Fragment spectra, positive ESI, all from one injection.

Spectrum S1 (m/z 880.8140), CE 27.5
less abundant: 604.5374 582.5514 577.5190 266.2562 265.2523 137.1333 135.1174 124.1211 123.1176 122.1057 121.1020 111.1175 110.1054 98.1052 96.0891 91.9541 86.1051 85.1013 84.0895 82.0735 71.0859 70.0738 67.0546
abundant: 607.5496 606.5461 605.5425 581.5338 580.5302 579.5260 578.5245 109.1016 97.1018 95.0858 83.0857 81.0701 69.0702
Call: Fragments with one fitting formula: 137.1333 C10H17+, 135.1174 C10H15+, 123.1176 C9H15+, 121.1020 C9H13+, 111.1175 C8H15+, 109.1016 C8H13+, 97.1018 C7H13+, 95.0858 C7H11+, 85.1013 C6H13+, 83.0857 C6H11+, 81.0701 C6H9+, 71.0859 C5H11+, 69.0702 C5H9+, 67.0546 C5H7+. Retention time: 1272 s.

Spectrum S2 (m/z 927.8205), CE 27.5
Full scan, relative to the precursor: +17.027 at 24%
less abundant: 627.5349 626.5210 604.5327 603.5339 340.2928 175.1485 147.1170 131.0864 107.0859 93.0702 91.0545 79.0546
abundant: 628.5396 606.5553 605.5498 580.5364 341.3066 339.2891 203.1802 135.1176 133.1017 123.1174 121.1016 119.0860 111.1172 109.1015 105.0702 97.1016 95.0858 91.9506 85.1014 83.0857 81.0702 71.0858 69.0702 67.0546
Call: The ion is C59H108NO6+. Likely class: Glycerolipids. The selected precursor is its M+1 isotope peak. Retention time: 1272 s.

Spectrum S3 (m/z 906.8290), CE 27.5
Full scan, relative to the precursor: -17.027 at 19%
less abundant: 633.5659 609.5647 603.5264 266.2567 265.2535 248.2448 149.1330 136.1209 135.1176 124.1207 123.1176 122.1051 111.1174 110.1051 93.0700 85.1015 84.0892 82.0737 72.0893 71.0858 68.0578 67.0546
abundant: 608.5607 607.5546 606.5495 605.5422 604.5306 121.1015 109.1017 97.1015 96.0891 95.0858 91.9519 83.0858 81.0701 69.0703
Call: Fragments with one fitting formula: 149.1330 C11H17+, 135.1176 C10H15+, 123.1176 C9H15+, 121.1015 C9H13+, 111.1174 C8H15+, 109.1017 C8H13+, 97.1015 C7H13+, 95.0858 C7H11+, 93.0700 C7H9+, 85.1015 C6H13+, 83.0858 C6H11+, 81.0701 C6H9+, 71.0858 C5H11+, 69.0703 C5H9+, 67.0546 C5H7+. Retention time: 1272 s.

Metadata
Instrument: Thermo Q Exactive Orbitrap
Run type: pooled QC
Sample: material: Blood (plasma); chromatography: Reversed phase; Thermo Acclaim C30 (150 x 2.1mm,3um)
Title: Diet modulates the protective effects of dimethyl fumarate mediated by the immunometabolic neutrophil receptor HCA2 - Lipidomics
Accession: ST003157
